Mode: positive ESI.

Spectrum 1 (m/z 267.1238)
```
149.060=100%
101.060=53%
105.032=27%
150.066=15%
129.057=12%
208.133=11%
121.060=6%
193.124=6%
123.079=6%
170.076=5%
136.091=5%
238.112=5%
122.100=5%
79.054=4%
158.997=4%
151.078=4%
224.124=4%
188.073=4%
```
Best ion formula, uncertain: C14H19O5+. This scan alone may not settle the call. Estimated probability 0.90. RT = 243 s.
Peak assignments: 193.124 = C12H17O2+ (loss of C2H2O3) | 149.060 = C9H9O2+ | 101.060 = C5H9O2+ | 79.054 = C6H7+

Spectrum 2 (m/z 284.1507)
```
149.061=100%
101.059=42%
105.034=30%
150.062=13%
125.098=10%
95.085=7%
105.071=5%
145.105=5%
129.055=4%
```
Best ion formula, uncertain: C14H22NO5+. This ion alone may not settle the call. Estimated probability 0.69. RT = 244 s.
Peak assignments: 149.061 = C9H9O2+ | 129.055 = C6H9O3+ | 105.034 = C7H5O+ | 101.059 = C5H9O2+ | 95.085 = C7H11+

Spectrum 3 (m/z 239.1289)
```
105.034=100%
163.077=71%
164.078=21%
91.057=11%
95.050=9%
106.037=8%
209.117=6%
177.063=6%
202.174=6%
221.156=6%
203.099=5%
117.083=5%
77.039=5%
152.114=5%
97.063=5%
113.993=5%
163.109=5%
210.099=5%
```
Ion formula C13H19O4+; adduct and structure open. This scan alone may not settle the call. Much of the strong signal is not assigned to this ion. RT = 244 s

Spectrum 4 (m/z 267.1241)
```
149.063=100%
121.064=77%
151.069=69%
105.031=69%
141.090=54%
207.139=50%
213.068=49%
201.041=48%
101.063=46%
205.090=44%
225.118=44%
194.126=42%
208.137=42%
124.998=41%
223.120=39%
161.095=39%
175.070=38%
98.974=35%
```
Ion formula C14H19O5+; adduct and structure open. This scan alone may not settle the call. Much of the strong signal is not assigned to this ion. RT = 244 s

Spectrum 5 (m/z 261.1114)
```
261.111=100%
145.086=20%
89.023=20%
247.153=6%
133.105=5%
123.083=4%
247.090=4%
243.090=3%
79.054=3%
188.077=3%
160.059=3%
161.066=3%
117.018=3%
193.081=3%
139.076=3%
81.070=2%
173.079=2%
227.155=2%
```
Best ion formula, uncertain: C13H18NaO4+. This scan alone may not settle the call. RT = 245 s

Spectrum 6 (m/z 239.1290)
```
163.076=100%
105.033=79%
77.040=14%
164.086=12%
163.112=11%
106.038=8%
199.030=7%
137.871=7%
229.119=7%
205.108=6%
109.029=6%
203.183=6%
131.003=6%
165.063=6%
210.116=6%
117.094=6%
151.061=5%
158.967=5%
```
C13H19O4+; most likely C13H18O4 as [M+H]+. No structure assigned. Likely class: Benzene and substituted derivatives. Estimated probability 0.80. RT = 245 s.
Peak assignments: 163.112 = C11H15O+ (loss of C2H4O3) | 163.076 = C10H11O2+ (loss of C3H8O2) | 109.029 = C6H5O2+ | 105.033 = C7H5O+

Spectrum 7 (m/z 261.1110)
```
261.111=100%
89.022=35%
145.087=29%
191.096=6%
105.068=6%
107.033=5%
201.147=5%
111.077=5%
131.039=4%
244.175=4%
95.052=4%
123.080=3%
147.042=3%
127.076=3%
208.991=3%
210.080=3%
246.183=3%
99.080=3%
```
Best ion formula, uncertain: C13H18NaO4+. This scan alone may not settle the call. RT = 246 s

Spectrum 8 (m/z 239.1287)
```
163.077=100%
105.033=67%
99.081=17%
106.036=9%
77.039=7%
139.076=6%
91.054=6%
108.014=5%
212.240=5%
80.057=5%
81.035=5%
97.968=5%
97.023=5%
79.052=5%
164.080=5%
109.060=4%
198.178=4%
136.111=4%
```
C13H19O4+; most likely C13H18O4 as [M+H]+. No structure assigned. Much of the strong signal is not assigned to this ion. RT = 247 s

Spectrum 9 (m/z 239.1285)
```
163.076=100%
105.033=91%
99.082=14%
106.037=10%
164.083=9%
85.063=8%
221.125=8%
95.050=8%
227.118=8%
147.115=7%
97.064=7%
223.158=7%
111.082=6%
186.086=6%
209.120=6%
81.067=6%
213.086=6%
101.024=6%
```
Best ion formula, uncertain: C13H19O4+. Likely class: Benzene and substituted derivatives. Estimated probability 0.59. RT = 248 s.
Peak assignments: 163.076 = C10H11O2+ (loss of C3H8O2) | 105.033 = C7H5O+ | 101.024 = C4H5O3+ | 97.064 = C6H9O+ | 95.050 = C6H7O+

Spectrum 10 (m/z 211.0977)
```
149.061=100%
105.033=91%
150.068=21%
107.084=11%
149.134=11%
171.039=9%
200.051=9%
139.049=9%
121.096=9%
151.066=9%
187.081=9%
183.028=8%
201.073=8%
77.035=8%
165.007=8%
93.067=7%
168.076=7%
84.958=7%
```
Ion formula C11H15O4+; adduct and structure open. This scan alone may not settle the call. RT = 249 s

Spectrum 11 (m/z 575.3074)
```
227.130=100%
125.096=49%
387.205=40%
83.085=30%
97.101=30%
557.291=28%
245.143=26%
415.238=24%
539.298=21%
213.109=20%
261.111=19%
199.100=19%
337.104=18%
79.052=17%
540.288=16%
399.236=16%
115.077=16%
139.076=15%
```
Ion formula C28H47O12+; adduct and structure open. This scan alone may not settle the call. RT = 249 s

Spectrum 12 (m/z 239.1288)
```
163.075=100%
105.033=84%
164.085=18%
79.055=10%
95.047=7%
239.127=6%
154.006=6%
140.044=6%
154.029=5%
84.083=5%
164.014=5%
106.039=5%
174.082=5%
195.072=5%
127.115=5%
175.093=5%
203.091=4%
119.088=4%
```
C13H19O4+; most likely C13H18O4 as [M+H]+. No structure assigned. Likely class: Benzene and substituted derivatives. This scan alone may not settle the call. Estimated probability 0.92. RT = 250 s.
Peak assignments: 239.127 = precursor | 163.075 = C10H11O2+ (loss of C3H8O2) | 105.033 = C7H5O+ | 79.055 = C6H7+

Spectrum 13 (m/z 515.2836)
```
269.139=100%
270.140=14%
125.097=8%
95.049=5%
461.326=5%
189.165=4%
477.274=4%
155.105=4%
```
Best ion formula, uncertain: C24H44NaO10+. Estimated probability 0.57. RT = 251 s.
Peak assignments: 269.139 = C14H21O5+ | 189.165 = C14H21+ | 155.105 = C7H16NaO2+ | 125.097 = C8H13O+ | 95.049 = C6H7O+

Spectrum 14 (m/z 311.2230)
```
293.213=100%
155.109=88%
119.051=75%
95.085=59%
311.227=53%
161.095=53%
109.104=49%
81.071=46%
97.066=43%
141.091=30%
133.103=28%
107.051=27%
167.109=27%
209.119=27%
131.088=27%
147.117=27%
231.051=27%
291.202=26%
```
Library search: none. No confident formula. Small ions: 147.117 C11H15+, 141.091 C8H13O2+, 95.085 C7H11+, 81.071 C6H9+. RT = 252 s

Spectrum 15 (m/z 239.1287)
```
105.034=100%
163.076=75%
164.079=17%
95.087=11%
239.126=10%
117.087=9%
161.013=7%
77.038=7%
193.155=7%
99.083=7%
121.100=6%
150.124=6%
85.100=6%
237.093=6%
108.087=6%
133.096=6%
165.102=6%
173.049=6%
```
C13H19O4+; most likely C13H18O4 as [M+H]+. No structure assigned. Likely class: Benzene and substituted derivatives. Estimated probability 0.82. RT = 252 s.
Ranked candidates for C13H18O4 [M+H]+: 0.15 1-(2-hydroxypropoxy)propan-2-yl benzoate, CC(O)COCC(C)OC(=O)c1ccccc1 | 0.03 1-(1-hydroxypropan-2-yloxy)propan-2-yl benzoate, CC(CO)OCC(C)OC(=O)c1ccccc1 | 0.82 something else
Peak assignments: 239.126 = precursor | 163.076 = C10H11O2+ (loss of C3H8O2) | 105.034 = C7H5O+

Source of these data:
Organism: Homo sapiens
Acquired on: maXis
Preparation in this study: Stool extracted with ethanol/methanol, injected in 50% MeOH, C18 reversed-phase UHPLC, Bruker maXis Impact, positive-mode LC-MS/MS.
Extract: ethanol extraction
Recent antibiotic use: Never
Clinical group: rotavirus vaccine non-responder
Material: stool
Project: CMI - UVA Fecal Metabolomics 10.11.2018
